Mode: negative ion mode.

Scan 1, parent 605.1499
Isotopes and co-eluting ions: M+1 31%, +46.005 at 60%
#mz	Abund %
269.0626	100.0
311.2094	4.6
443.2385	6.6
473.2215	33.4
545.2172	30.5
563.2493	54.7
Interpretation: Best ion formula, uncertain: C28H29O15-. A better scan would help confirm this. Much of the strong signal is not assigned to this ion. RT 49.8 min. Energy setting: 35.

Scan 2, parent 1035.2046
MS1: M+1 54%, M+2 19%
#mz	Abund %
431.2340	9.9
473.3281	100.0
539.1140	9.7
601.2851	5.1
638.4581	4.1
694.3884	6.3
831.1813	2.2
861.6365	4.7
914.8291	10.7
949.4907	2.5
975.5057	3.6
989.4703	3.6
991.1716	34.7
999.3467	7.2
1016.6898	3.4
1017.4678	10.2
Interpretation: Best ion formula, uncertain: C48H43O26-. A better scan would help confirm this. Much of the strong signal is not assigned to this ion. RT 49.9 min. Energy setting: 35.

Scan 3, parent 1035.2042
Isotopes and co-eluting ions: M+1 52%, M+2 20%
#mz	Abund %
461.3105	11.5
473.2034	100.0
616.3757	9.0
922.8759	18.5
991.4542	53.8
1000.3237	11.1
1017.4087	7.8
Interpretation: Best ion formula, uncertain: C48H43O26-. RT 50.0 min. Energy setting: 35.

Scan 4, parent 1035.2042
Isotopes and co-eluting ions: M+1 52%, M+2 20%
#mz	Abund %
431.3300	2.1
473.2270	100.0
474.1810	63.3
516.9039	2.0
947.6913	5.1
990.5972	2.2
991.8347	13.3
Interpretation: Best ion formula, uncertain: C48H43O26-. A better scan would help confirm this. Estimated probability 0.80. RT 50.0 min. Energy setting: 35.

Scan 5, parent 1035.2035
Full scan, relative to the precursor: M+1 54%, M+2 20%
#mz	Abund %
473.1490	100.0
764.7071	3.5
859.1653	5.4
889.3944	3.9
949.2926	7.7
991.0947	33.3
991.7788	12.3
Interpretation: Best ion formula, uncertain: C48H43O26-. RT 50.0 min. Energy setting: 35.

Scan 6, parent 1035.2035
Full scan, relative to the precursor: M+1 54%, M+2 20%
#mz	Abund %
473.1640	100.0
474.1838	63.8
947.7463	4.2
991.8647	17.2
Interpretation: Best ion formula, uncertain: C48H43O26-. A better scan would help confirm this. RT 50.0 min. Energy setting: 35.

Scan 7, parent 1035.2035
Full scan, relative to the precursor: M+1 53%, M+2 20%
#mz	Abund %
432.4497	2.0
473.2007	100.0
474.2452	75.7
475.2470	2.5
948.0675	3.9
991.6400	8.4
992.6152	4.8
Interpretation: Best ion formula, uncertain: C48H43O26-. A better scan would help confirm this. RT 50.1 min. Energy setting: 35.

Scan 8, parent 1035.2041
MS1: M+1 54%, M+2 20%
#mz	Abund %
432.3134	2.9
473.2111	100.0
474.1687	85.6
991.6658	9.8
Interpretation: Best ion formula, uncertain: C48H43O26-. A better scan would help confirm this. Estimated probability 0.76. RT 50.2 min. Energy setting: 35.

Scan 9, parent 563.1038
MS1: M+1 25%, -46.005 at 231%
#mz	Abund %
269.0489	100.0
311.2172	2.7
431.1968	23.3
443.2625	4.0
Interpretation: Best ion formula, uncertain: C25H23O15-. A better scan would help confirm this. RT 50.2 min. Energy setting: 35.

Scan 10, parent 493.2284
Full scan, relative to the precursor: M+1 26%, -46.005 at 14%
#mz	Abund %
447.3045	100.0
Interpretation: The ion is C22H37O12-. A better scan would help confirm this. Much of the strong signal is not assigned to this ion. RT 50.3 min. Energy setting: 35.

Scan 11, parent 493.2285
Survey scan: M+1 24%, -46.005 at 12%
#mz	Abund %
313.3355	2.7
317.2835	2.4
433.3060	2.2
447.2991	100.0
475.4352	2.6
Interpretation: The ion is C22H37O12-. A better scan would help confirm this. Much of the strong signal is not assigned to this ion. RT 50.3 min. Energy setting: 35.

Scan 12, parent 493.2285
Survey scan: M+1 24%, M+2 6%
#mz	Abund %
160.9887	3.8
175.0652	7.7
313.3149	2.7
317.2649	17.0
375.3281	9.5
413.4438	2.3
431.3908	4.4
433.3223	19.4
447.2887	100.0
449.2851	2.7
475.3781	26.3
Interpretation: The ion is C22H37O12-. A better scan would help confirm this. Much of the strong signal is not assigned to this ion. RT 50.4 min. Energy setting: 35.

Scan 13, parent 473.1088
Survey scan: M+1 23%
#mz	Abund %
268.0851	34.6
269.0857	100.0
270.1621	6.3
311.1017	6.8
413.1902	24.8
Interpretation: The ion is C23H21O11-. A better scan would help confirm this. RT 50.4 min. Energy setting: 35.

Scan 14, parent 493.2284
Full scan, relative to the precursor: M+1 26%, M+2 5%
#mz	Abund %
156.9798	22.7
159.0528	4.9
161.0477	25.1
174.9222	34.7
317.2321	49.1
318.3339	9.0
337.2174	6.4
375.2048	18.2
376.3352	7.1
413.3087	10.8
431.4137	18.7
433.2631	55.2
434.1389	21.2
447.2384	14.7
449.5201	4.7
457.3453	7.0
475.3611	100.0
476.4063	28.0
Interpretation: The ion is C22H37O12-. A better scan would help confirm this. Much of the strong signal is not assigned to this ion. RT 50.5 min. Energy setting: 35.

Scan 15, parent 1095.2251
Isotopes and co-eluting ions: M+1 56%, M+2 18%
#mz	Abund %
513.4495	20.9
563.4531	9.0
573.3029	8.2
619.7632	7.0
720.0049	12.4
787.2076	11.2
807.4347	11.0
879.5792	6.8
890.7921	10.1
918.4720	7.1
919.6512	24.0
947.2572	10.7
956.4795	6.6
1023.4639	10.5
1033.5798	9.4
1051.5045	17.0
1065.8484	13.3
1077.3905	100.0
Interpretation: Best ion formula, uncertain: C50H47O28-. Much of the strong signal is not assigned to this ion. RT 50.7 min. Energy setting: 35.

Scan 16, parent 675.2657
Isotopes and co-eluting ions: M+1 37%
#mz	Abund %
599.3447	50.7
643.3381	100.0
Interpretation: Best ion formula, uncertain: C34H43O14-. Much of the strong signal is not assigned to this ion. RT 50.8 min. Energy setting: 35.

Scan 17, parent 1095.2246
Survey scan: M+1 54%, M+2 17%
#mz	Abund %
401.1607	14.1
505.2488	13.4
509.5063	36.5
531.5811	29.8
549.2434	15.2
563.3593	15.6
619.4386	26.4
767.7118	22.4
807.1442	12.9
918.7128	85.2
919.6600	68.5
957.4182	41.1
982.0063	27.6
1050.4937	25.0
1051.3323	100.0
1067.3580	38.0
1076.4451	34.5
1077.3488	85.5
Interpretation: Best ion formula, uncertain: C50H47O28-. Much of the strong signal is not assigned to this ion. RT 50.8 min. Energy setting: 35.

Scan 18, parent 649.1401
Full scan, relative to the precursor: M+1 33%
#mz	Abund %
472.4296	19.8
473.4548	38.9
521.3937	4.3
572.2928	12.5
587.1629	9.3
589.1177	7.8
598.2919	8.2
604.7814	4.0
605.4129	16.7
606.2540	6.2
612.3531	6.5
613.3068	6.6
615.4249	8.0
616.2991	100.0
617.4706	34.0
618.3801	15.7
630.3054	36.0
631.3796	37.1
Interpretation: Best ion formula, uncertain: C29H29O17-. Much of the strong signal is not assigned to this ion. RT 50.8 min. Energy setting: 35.

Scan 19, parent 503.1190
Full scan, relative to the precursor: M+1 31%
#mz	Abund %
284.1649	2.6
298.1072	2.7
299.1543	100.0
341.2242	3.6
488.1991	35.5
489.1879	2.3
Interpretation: Best ion formula, uncertain: C24H23O12-. A better scan would help confirm this. Much of the strong signal is not assigned to this ion. RT 50.9 min. Energy setting: 35.

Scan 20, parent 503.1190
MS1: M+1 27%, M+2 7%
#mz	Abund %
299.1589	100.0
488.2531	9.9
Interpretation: Best ion formula, uncertain: C24H23O12-. A better scan would help confirm this. Much of the strong signal is not assigned to this ion. RT 51.0 min. Energy setting: 35.

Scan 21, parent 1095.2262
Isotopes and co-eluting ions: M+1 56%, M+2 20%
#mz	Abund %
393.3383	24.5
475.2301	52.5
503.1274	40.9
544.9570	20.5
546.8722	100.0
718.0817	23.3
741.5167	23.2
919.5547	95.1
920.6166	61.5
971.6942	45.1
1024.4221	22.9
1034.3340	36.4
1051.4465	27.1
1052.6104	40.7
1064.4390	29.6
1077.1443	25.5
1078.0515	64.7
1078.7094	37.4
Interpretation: Best ion formula, uncertain: C50H47O28-. Much of the strong signal is not assigned to this ion. RT 51.0 min. Energy setting: 35.

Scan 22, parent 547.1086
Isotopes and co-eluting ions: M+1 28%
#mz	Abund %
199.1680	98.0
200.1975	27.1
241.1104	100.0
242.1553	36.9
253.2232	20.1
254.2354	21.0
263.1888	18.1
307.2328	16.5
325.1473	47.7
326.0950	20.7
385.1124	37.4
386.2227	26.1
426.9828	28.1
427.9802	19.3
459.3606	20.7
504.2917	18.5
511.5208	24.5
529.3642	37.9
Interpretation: The ion is C25H23O14-. A better scan would help confirm this. Much of the strong signal is not assigned to this ion. RT 51.0 min. Energy setting: 35.

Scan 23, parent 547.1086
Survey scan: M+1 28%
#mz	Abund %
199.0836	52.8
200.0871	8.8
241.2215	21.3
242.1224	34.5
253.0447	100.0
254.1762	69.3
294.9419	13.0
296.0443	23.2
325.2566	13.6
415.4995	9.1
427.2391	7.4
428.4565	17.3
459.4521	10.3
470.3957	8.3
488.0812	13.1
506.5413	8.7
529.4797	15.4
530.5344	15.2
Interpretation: The ion is C25H23O14-. A better scan would help confirm this. Much of the strong signal is not assigned to this ion. RT 51.1 min. Energy setting: 35.

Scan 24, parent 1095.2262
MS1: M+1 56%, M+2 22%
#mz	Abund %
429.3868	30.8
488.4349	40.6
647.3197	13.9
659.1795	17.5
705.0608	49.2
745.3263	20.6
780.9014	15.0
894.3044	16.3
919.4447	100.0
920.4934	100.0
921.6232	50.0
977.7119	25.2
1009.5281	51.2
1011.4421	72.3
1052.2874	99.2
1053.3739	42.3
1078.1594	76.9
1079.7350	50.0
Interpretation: Best ion formula, uncertain: C50H47O28-. Much of the strong signal is not assigned to this ion. RT 51.1 min. Energy setting: 35.

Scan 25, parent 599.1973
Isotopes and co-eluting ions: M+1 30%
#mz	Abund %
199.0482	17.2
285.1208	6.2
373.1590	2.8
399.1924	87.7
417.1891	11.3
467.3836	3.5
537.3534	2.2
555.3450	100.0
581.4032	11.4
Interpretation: Best ion formula, uncertain: C27H35O15-. A better scan would help confirm this. Much of the strong signal is not assigned to this ion. RT 51.1 min. Energy setting: 35.

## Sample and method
Listed for the study as a whole: Petroselinum crispum, blank sample
Mass spectrometer: LTQ-FT (Thermo Fisher Scientific)
This injection: treatment: cultivation shelf grown; organism: Petroselinum crispum; tissue: shoot
Data set: LC-MS analysis of parsley
Repository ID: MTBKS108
